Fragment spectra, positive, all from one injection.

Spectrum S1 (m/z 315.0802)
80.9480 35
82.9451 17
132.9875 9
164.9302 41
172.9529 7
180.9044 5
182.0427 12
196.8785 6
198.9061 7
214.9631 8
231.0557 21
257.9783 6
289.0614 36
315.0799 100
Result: Tentative composition C10H16N2NaO8+. Eluted at 44 s.

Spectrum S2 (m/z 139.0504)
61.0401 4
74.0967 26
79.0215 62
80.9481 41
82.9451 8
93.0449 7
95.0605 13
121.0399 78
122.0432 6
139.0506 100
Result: [M+H]+ of C6H6N2O2, probably Urocanic acid, O=C(O)C=Cc1cnc[nH]1. Eluted at 45 s.

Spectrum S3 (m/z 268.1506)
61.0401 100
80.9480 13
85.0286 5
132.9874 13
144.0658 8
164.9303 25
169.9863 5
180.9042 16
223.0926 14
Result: Precursor loses C2H7N to 223.0926. Small ions: 144.0658 C6H10NO3+, 85.0286 C4H5O2+. Eluted at 45 s.

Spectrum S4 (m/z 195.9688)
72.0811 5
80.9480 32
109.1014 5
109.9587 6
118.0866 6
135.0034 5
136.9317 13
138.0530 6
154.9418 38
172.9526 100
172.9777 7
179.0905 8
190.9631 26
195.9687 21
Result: Likely inorganic or metal-containing ion. Eluted at 46 s.

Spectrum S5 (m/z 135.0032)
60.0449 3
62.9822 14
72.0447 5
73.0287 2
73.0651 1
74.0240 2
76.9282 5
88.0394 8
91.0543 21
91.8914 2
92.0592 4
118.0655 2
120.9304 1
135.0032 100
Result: Unassigned. Eluted at 47 s.

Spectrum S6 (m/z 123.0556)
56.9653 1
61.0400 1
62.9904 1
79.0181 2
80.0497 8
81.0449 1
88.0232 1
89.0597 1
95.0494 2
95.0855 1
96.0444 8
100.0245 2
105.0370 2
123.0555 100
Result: Tentatively Nicotinamide, NC(=O)c1cccnc1 (C6H6N2O, [M+H]+). Likely class: Pyridines and derivatives. Eluted at 47 s.
Chance of each structure for C6H6N2O [M+H]+: Nicotinamide, NC(=O)c1cccnc1 (0.63) | Isonicotinamide, NC(=O)c1ccncc1 (0.08) | none of these (0.29)
Assigned peaks: 123.0555 precursor | 96.0444 C5H6NO+ (HCN lost) | 81.0449 C4H5N2+ (C2H2O lost) | 80.0497 C5H6N+ (HNCO lost) | 79.0181 C5H3O+ (CH4N2 lost)

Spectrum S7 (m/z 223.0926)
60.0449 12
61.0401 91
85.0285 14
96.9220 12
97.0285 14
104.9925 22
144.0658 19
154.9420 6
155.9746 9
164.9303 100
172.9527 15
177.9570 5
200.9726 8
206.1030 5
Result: Ion C7H15N2O6+, likely [M+H]+ of C7H14N2O6; structure open. Likely class: Organooxygen compounds. Eluted at 48 s.
Chance of each structure for C7H14N2O6 [M+H]+: NC(=O)NC1OC(CO)C(O)C(O)C1O (0.44) | none of these (0.56)
Assigned peaks: 144.0658 C6H10NO3+ (CH5NO3 lost) | 97.0285 C5H5O2+ | 85.0285 C4H5O2+ | 60.0449 C2H6NO+

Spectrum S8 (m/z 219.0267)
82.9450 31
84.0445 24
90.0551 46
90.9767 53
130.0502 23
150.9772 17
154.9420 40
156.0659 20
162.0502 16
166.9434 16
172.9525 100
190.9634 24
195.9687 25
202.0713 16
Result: Likely inorganic or metal-containing ion. Eluted at 48 s.

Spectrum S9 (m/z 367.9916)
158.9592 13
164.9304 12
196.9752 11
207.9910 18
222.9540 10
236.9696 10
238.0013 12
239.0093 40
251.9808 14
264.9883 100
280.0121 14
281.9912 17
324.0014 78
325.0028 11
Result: Likely metal adduct ion. Eluted at 48 s.

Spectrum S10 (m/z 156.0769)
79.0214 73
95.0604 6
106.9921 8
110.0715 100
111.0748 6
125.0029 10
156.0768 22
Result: [M+H]+ of C6H9N3O2, probably histidine, NC(Cc1c[nH]cn1)C(=O)O. This scan alone may not settle the call. Eluted at 48 s.
Chance of each structure for C6H9N3O2 [M+H]+: histidine, NC(Cc1c[nH]cn1)C(=O)O (0.88) | none of these (0.12)
Assigned peaks: 156.0768 precursor | 110.0715 C5H8N3+ histidine immonium | 95.0604 C5H7N2+ (CH3NO2 lost)

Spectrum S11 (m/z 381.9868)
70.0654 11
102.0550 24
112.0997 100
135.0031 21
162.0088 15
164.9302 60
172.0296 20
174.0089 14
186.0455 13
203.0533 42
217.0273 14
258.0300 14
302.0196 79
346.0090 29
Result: Precursor loses HPO3 to 302.0196. Small ions: 102.0550 C4H8NO2+, 70.0654 C4H8N+. Eluted at 49 s.

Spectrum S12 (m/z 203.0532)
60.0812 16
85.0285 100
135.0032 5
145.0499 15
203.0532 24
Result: Tentative composition C6H12NaO6+. Eluted at 49 s.
Assigned peaks: 203.0532 precursor | 145.0499 C6H9O4+ (H3NaO2 lost) | 85.0285 C4H5O2+

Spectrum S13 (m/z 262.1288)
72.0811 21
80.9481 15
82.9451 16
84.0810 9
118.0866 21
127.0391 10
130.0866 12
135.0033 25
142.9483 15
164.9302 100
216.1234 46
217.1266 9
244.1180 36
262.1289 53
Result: Composition C11H20NO6+; not identified further. This scan alone may not settle the call. Eluted at 50 s.

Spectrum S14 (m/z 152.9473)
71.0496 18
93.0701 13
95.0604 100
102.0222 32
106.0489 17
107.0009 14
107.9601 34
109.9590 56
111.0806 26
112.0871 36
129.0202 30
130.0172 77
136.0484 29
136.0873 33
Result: Unknown. Eluted at 50 s.

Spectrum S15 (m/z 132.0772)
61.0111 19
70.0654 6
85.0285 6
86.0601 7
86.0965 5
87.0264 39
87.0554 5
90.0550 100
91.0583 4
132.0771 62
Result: Tentatively Creatine, CN(CC(=O)O)C(=N)N (C4H9N3O2, [M+H]+). Likely class: Carboxylic acids and derivatives. Eluted at 51 s.
Chance of each structure for C4H9N3O2 [M+H]+: Creatine, CN(CC(=O)O)C(=N)N (0.61) | 2-carbamimidamidopropanoic acid, CC(NC(=N)N)C(=O)O (0.08) | none of these (0.31)
Assigned peaks: 132.0771 precursor | 90.0550 C3H8NO2+ (CH2N2 lost) | 87.0554 C3H7N2O+ (CH3NO lost)

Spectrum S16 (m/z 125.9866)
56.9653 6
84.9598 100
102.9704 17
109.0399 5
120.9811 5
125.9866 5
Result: Reads as calcium adduct ion (CaC3H4NO2+). Eluted at 51 s.

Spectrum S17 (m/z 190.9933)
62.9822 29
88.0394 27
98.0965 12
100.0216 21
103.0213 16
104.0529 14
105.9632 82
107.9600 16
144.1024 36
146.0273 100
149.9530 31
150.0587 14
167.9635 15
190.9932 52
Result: No annotation. Eluted at 51 s.

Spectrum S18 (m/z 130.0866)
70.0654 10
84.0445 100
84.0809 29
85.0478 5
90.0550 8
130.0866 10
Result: Tentatively Pipecolic acid, O=C(O)C1CCCCN1 (C6H11NO2, [M+H]+). Likely class: Carboxylic acids and derivatives. Eluted at 52 s.
Chance of each structure for C6H11NO2 [M+H]+: Pipecolic acid, O=C(O)C1CCCCN1 (0.67) | none of these (0.33)
Assigned peaks: 130.0866 precursor | 90.0550 C3H8NO2+ (C3H4 lost) | 84.0809 C5H10N+ (CH2O2 lost) | 84.0445 C4H6NO+ (C2H6O lost) | 70.0654 C4H8N+ (C2H4O2 lost)

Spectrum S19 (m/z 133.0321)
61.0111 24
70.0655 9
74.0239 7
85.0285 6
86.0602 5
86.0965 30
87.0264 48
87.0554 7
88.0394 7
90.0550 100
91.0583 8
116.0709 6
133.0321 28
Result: Precursor loses CH2O2 to 87.0264. Small ions: 87.0554 C3H7N2O+, 85.0285 C4H5O2+. Eluted at 52 s.

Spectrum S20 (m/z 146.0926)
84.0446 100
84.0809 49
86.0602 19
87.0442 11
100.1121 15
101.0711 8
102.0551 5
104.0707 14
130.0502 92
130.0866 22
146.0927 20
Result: Ion C5H12N3O2+, likely [M+H]+ of C5H11N3O2; structure open. Eluted at 53 s.

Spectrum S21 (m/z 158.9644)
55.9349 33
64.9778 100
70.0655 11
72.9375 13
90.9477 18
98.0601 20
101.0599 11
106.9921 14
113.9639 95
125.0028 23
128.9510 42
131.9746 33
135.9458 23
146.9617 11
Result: Likely inorganic or metal-containing ion. Eluted at 54 s.

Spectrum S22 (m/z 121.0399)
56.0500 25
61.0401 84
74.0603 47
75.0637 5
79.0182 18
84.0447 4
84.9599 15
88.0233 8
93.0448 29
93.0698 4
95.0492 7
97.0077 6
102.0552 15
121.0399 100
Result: Tentative composition C6H5N2O+. Eluted at 54 s.

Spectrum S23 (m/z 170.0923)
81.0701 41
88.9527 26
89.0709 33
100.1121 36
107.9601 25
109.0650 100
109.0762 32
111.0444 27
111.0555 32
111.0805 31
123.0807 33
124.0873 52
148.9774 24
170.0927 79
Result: Ion C7H12N3O2+, likely [M+H]+ of C7H11N3O2; structure open. Eluted at 56 s.

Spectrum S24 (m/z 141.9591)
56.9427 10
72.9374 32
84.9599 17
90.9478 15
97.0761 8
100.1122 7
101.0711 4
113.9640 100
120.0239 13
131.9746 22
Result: Likely inorganic or metal-containing ion. Eluted at 57 s.

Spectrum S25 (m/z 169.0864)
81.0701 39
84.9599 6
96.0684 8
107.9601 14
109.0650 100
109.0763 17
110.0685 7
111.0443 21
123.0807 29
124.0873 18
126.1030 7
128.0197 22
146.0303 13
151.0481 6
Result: Ion C9H13O3+, likely [M+H]+ of C9H12O3; structure open. Eluted at 57 s.
Chance of each structure for C9H12O3 [M+H]+: 3,5-dimethyl-5-(2-oxopropyl)furan-2-one, CC(=O)CC1(C)C=C(C)C(=O)O1 (0.13) | 3-methyl-2-(3-oxobutyl)-2H-furan-5-one, CC(=O)CCC1OC(=O)C=C1C (0.08) | CC(=O)CCC1=C(C)COC1=O (in silico) (0.07) | CC(=O)CC1OC(=O)C(C)=C1C (in silico) (0.03) | none of these (0.69)
Assigned peaks: 123.0807 C8H11O+ (CH2O2 lost) | 111.0443 C6H7O2+ (C3H6O lost) | 109.0650 C7H9O+ (C2H4O2 lost) | 81.0701 C6H9+ (C3H4O3 lost)

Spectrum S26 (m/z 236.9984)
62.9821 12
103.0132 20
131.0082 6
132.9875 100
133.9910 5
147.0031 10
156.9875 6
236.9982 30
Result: Likely inorganic or metal-containing ion. Eluted at 57 s.

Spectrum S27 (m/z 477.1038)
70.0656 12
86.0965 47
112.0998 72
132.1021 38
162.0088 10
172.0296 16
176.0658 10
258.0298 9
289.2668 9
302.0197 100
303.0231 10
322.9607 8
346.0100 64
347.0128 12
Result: Small ions: 132.1021 C6H14NO2+, 86.0965 C5H12N+, 70.0656 C4H8N+. Often a marker: 86.0965 (leucine or isoleucine immonium); isomers are possible. Eluted at 59 s.

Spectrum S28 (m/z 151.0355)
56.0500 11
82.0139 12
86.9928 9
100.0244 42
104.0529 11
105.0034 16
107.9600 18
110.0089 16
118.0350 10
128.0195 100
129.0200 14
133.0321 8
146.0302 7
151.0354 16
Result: Reads as magnesium adduct ion (MgC5H7N2O2+). Eluted at 60 s.

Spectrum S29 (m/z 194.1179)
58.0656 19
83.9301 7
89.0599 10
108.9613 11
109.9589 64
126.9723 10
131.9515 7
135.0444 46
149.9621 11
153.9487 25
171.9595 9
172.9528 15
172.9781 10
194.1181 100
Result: Tentative composition C11H16NO2+. Eluted at 60 s.

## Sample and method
Species: Rattus norvegicus
MS platform: Q Exactive
Run details: sex: male
Data set: Nicotine Feeding Response Metabolomics
Tags: nicotine, untargetted metabolomics
